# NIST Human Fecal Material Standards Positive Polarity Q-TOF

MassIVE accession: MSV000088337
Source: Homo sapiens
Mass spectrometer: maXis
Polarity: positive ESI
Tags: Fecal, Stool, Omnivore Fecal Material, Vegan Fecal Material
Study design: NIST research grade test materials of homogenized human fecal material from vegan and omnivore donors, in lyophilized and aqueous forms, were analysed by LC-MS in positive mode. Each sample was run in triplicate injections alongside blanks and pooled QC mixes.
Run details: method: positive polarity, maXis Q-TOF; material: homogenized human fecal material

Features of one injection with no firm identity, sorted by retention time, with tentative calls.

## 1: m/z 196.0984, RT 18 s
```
96.045 = 100 <C5H6NO+ (loss of C5H8O2)>
94.064 = 20 <C6H8N+ (loss of C4H6O3)>
156.976 = 17
107.073 = 13 <C4H11O3+ (loss of C6H3N)>
194.119 = 12
84.081 = 10 <C5H10N+ (loss of C5H4O3)>
137.108 = 10
108.045 = 9 <C6H6NO+ (loss of C4H8O2)>
136.110 = 9
92.050 = 8 <C6H6N+ (loss of C4H8O3)>
174.990 = 8
97.050 = 8
138.965 = 7
151.094 = 7
```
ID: Ion C10H14NO3+, likely [M+H]+ of C10H13NO3; structure open. Confidence 0.80.

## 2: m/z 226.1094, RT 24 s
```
126.056 = 100 <C6H8NO2+ (loss of C5H8O2)>
226.108 = 57 <C11H16NO4+ precursor>
108.045 = 39 <C6H6NO+ (loss of C5H10O3)>
127.040 = 27 <C6H7O3+ (loss of C5H9NO)>
96.045 = 20 <C5H6NO+ (loss of C6H10O3)>
137.109 = 16
124.075 = 15 <C7H10NO+ (loss of C4H6O3)>
112.051 = 14
208.098 = 14 <C11H14NO3+ (loss of H2O)>
180.103 = 12 <C10H14NO2+ (loss of CH2O2)>
156.977 = 11
164.075 = 11
84.081 = 11 <C5H10N+ (loss of C6H6O4)>
120.081 = 11 <C8H10N+ (loss of C3H6O4)>
```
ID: Ion C11H16NO4+, likely [M+H]+ of C11H15NO4; structure open. Confidence 0.78.

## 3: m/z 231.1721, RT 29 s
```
86.096 = 100 <C5H12N+ (loss of C6H11NO3)>
116.071 = 33 <C5H10NO2+ (loss of C6H13NO)>
72.081 = 27 <C4H10N+ (loss of C7H13NO3)>
139.123 = 27 <C8H15N2+ (loss of C3H8O3)>
84.082 = 17 <C5H10N+ (loss of C6H13NO3)>
70.065 = 17 <C4H8N+ (loss of C7H15NO3)>
74.060 = 14 <C3H8NO+ (loss of C8H15NO2)>
132.103 = 14 <C6H14NO2+ (loss of C5H9NO)>
100.077 = 12 <C5H10NO+ (loss of C6H13NO2)>
85.076 = 10 <C4H9N2+ (loss of C7H14O3)>
126.094 = 9 <C7H12NO+ (loss of C4H11NO2)>
152.073 = 9
185.128 = 9 <C9H17N2O2+ (loss of C2H6O)>
188.106 = 8
```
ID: Ion C11H23N2O3+, likely [M+H]+ of C11H22N2O3; structure open. Confidence 0.72.
Chance of each structure for C11H22N2O3 [M+H]+: 0.21 2-(5-aminopentanoylamino)-4-methylpentanoic acid, CC(C)CC(NC(=O)CCCCN)C(=O)O; 0.03 Valylleucine, CC(C)CC(NC(=O)C(N)C(C)C)C(=O)O; 0.76 other

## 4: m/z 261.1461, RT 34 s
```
86.097 = 100 <C5H12N+ (loss of C6H9NO5)>
84.045 = 94 <C4H6NO+ (loss of C7H15NO4)>
122.072 = 36
197.130 = 33 <C10H17N2O2+ (loss of CH2O2 + H2O)>
132.103 = 29 <C6H14NO2+ (loss of C5H7NO3)>
84.081 = 25 <C5H10N+ (loss of C6H11NO5)>
242.152 = 19
144.048 = 19
129.065 = 18
120.082 = 17 <C8H10N+ (loss of C3H11NO5)>
102.056 = 15 <C4H8NO2+ (loss of C7H13NO3)>
146.095 = 14
83.060 = 13 <C4H7N2+ (loss of C7H14O5)>
160.087 = 12
```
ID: Ion C11H21N2O5+, likely [M+H]+ of C11H20N2O5; structure open. Likely class: Carboxylic acids and derivatives. Confidence 0.78.
Chance of each structure for C11H20N2O5 [M+H]+: 0.14 gamma-Glutamylleucine, CC(C)CC(NC(=O)CCC(N)C(=O)O)C(=O)O; 0.08 gamma-Glu-Ile, CCC(C)C(NC(=O)CCC(N)C(=O)O)C(=O)O; 0.05 Glu-Leu, CC(C)CC(NC(=O)C(N)CCC(=O)O)C(=O)O; 0.73 other

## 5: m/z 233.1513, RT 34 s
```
86.097 = 100 <C5H12N+ (loss of C5H9NO4)>
74.060 = 29 <C3H8NO+ (loss of C7H13NO3)>
132.103 = 22 <C6H14NO2+ (loss of C4H7NO2)>
72.080 = 21 <C4H10N+ (loss of C6H11NO4)>
139.123 = 20 <C8H15N2+ (loss of C2H6O4)>
185.129 = 20 <C9H17N2O2+ (loss of CH4O2)>
84.081 = 15 <C5H10N+ (loss of C5H11NO4)>
120.082 = 13 <C8H10N+ (loss of C2H11NO4)>
152.071 = 7 <C8H10NO2+ (loss of C2H11NO2)>
113.068 = 7
142.121 = 6
129.103 = 6 <C6H13N2O+ (loss of C4H8O3)>
135.092 = 6 <C8H11N2+ (loss of C2H10O4)>
100.076 = 6 <C5H10NO+ (loss of C5H11NO3)>
```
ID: [M+H]+ of C10H20N2O4; a weak lead is Thr-Ile, CCC(C)C(NC(=O)C(N)C(C)O)C(=O)O or something close to it. Likely class: Carboxylic acids and derivatives. Confidence 0.60.
Chance of each structure for C10H20N2O4 [M+H]+: 0.06 Thr-Ile, CCC(C)C(NC(=O)C(N)C(C)O)C(=O)O; 0.05 Threonylleucine, CC(C)CC(NC(=O)C(N)C(C)O)C(=O)O; 0.89 other

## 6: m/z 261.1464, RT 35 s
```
84.044 = 100 <C4H6NO+ (loss of C7H15NO4)>
86.097 = 84 <C5H12N+ (loss of C6H9NO5)>
132.103 = 43 <C6H14NO2+ (loss of C5H7NO3)>
197.130 = 34 <C10H17N2O2+ (loss of CH2O2 + H2O)>
84.081 = 27 <C5H10N+ (loss of C6H11NO5)>
122.073 = 24
242.152 = 18
144.048 = 17
102.056 = 16 <C4H8NO2+ (loss of C7H13NO3)>
186.092 = 16
120.082 = 15 <C8H10N+ (loss of C3H11NO5)>
130.051 = 14 <C5H8NO3+ (loss of C6H13NO2)>
83.061 = 14 <C4H7N2+ (loss of C7H14O5)>
143.118 = 12 <C7H15N2O+ (loss of C4H6O4)>
```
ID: Ion C11H21N2O5+, likely [M+H]+ of C11H20N2O5; structure open. Confidence 0.73.
Chance of each structure for C11H20N2O5 [M+H]+: 0.15 Glu-Leu, CC(C)CC(NC(=O)C(N)CCC(=O)O)C(=O)O; 0.09 gamma-Glu-Ile, CCC(C)C(NC(=O)CCC(N)C(=O)O)C(=O)O; 0.06 2-[[(4S)-4-amino-4-carboxybutanoyl]amino]hexanoic acid, CCCCC(NC(=O)CCC(N)C(=O)O)C(=O)O; 0.05 2-[[(2S)-2-aminohexanoyl]amino]pentanedioic acid, CCCCC(N)C(=O)NC(CCC(=O)O)C(=O)O; 0.04 glutamylisoleucine, CCC(C)C(NC(=O)C(N)CCC(=O)O)C(=O)O; 0.61 other

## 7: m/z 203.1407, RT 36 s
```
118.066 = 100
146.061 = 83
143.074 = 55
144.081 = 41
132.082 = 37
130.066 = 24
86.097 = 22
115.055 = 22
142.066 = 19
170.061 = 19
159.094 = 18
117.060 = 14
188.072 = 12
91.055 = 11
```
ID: [M+H]+ of C9H18N2O3; a weak lead is Ala-Leu, CC(C)CC(NC(=O)C(C)N)C(=O)O or something close to it. Much of the strong signal is not assigned to this ion.

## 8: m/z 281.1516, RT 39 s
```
136.077 = 100 <C8H10NO+ (loss of C6H11NO3)>
119.050 = 19 <C8H7O+ (loss of C6H14N2O3)>
91.055 = 18 <C7H7+ (loss of C7H14N2O4)>
183.115 = 16 <C9H15N2O2+ (loss of C5H6O2)>
281.153 = 15 <C14H21N2O4+ precursor>
120.081 = 14 <C8H10N+ (loss of C6H11NO4)>
279.138 = 11
137.078 = 10
116.071 = 9 <C5H10NO2+ (loss of C9H11NO2)>
123.046 = 9 <C7H7O2+ (loss of C7H14N2O2)>
261.125 = 8
110.070 = 7
84.081 = 6 <C5H10N+ (loss of C9H11NO4)>
180.103 = 5 <C10H14NO2+ (loss of C4H7NO2)>
```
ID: Likely Tyrosyl-Valine, CC(C)C(NC(=O)C(N)Cc1ccc(O)cc1)C(=O)O or a close isomer (C14H20N2O4, [M+H]+). Confidence 0.86.
Chance of each structure for C14H20N2O4 [M+H]+: 0.49 Tyrosyl-Valine, CC(C)C(NC(=O)C(N)Cc1ccc(O)cc1)C(=O)O; 0.04 Val-Tyr, CC(C)C(N)C(=O)NC(Cc1ccc(O)cc1)C(=O)O; 0.47 other
